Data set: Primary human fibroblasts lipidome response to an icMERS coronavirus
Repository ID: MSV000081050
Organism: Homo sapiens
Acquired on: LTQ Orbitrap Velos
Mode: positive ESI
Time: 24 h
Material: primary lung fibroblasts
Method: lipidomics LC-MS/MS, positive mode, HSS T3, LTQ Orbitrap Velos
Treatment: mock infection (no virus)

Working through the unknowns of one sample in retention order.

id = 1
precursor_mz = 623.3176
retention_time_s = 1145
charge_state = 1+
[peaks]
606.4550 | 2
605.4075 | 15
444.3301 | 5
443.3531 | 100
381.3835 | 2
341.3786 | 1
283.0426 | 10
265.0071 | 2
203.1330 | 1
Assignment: Composition C27H53NaO12P+; not identified further. A better scan would help confirm this.

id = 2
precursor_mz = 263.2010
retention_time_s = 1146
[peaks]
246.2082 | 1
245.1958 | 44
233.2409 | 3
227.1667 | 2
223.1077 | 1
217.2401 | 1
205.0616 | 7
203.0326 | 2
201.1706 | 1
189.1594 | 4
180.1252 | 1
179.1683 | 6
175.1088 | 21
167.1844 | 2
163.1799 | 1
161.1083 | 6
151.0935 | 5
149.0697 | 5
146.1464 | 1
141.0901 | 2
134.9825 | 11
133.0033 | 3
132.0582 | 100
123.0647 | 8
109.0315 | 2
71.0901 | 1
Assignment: Composition C17H27O2+; not identified further. A better scan would help confirm this.

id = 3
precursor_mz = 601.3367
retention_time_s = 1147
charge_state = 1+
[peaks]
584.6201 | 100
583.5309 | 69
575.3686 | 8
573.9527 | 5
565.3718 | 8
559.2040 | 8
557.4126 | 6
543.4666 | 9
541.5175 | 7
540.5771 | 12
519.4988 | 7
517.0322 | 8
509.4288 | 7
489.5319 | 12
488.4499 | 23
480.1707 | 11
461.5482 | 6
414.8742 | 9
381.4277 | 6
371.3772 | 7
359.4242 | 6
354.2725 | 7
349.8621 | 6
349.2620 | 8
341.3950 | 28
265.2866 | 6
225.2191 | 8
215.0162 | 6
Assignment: Best ion formula, uncertain: C27H54O12P+. Another ion of the same compound would help confirm this. Much of the strong signal is not assigned to this ion.

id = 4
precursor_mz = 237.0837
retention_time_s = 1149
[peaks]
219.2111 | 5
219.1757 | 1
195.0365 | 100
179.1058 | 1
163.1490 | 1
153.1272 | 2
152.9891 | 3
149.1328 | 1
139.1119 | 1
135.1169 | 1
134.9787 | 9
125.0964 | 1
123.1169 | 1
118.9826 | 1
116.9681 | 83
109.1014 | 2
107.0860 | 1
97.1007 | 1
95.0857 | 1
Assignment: Reads as calcium adduct ion (CaC8H21O3S+).

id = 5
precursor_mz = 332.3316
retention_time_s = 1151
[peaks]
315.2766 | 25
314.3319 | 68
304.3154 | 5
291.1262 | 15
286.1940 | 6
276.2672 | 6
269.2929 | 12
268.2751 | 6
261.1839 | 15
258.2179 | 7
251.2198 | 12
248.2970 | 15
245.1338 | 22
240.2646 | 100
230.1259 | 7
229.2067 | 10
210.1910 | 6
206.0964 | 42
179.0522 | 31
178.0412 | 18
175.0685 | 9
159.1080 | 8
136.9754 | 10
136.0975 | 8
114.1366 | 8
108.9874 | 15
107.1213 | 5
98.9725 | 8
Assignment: Best ion formula, uncertain: C23H42N+. Much of the strong signal is not assigned to this ion.

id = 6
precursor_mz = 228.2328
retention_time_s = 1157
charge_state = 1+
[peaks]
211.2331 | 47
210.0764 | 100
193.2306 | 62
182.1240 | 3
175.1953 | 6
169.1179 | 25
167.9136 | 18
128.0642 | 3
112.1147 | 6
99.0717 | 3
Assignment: Best ion formula, uncertain: C14H30NO+. A better scan would help confirm this. Much of the strong signal is not assigned to this ion.

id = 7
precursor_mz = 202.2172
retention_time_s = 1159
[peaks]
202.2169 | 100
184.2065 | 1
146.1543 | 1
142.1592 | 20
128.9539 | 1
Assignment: Likely formula C12H27NO ([M+H]+, ion C12H28NO+).
Annotated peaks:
m/z 202.2169 C12H28NO+ precursor
m/z 184.2065 C12H26N+ loss of H2O
m/z 142.1592 C9H20N+ loss of C3H8O

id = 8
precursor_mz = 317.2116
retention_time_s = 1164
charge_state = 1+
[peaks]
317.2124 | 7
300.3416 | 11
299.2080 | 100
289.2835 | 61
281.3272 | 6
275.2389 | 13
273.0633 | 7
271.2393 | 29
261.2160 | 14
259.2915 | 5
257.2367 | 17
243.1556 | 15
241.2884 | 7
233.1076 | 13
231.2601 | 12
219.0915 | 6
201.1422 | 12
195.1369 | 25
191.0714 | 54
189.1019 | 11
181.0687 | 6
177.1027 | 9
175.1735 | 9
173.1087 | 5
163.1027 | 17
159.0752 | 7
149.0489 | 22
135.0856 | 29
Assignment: Best ion formula, uncertain: C20H29O3+. Much of the strong signal is not assigned to this ion.

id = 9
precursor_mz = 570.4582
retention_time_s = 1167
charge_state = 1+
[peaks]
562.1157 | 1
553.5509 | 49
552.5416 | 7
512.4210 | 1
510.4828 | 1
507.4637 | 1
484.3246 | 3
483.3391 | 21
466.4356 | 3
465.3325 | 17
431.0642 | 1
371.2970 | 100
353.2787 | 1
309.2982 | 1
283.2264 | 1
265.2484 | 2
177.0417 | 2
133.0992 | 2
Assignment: Best ion formula, uncertain: C29H64NO9+. A better scan would help confirm this.

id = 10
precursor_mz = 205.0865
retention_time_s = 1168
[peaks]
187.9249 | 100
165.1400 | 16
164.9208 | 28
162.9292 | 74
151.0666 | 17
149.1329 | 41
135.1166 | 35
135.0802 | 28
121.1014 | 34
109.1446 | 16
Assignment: Reads as inorganic or metal-containing ion. A better scan would help confirm this.

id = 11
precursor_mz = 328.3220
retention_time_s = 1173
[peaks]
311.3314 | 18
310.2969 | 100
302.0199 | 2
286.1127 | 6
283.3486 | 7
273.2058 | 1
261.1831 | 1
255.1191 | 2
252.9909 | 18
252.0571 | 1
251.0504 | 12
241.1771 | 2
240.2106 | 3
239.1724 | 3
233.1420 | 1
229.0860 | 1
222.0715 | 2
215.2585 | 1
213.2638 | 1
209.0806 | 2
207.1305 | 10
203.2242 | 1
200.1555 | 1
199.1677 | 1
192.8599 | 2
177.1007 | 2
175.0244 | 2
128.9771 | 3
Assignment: Best ion formula, uncertain: C20H42NO2+. Much of the strong signal is not assigned to this ion.

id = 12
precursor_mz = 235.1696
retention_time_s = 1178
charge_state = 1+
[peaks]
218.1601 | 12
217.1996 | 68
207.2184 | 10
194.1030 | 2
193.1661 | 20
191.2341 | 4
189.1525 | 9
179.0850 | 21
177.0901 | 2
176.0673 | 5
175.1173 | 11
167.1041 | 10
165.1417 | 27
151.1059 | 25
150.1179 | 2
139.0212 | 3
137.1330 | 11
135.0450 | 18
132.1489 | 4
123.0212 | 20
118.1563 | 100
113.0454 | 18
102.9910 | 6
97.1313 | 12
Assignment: Composition C15H23O2+; not identified further. A better scan would help confirm this. Much of the strong signal is not assigned to this ion.

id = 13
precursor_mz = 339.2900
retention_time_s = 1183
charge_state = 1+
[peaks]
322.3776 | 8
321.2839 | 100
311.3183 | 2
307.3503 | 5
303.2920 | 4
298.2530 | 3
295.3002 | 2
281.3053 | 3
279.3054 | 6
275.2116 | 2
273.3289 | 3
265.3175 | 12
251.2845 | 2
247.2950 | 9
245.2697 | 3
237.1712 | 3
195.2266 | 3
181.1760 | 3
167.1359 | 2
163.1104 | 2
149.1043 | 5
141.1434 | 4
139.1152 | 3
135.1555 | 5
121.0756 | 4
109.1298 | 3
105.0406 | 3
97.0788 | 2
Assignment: Composition C21H39O3+; not identified further. A better scan would help confirm this.

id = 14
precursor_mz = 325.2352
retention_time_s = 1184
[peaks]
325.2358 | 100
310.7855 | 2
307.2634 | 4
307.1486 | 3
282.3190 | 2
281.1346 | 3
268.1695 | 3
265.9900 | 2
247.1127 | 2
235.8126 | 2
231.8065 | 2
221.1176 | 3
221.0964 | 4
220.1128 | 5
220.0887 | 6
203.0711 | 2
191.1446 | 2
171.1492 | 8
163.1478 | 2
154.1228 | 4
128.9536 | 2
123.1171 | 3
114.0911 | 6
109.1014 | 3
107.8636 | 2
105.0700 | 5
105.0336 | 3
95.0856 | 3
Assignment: Small ions: 163.1478 C12H19+, 123.1171 C9H15+, 109.1014 C8H13+, 105.0700 C8H9+, 95.0856 C7H11+.

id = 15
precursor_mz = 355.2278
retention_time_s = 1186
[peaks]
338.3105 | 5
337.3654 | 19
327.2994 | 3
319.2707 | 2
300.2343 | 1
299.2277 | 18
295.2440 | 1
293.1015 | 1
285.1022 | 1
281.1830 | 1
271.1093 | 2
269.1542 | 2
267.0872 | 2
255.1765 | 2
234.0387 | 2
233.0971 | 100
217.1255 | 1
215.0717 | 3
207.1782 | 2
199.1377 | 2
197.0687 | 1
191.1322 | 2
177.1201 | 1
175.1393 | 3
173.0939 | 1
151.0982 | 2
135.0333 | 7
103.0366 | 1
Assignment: Composition C23H31O3+; not identified further. A better scan would help confirm this. Much of the strong signal is not assigned to this ion.
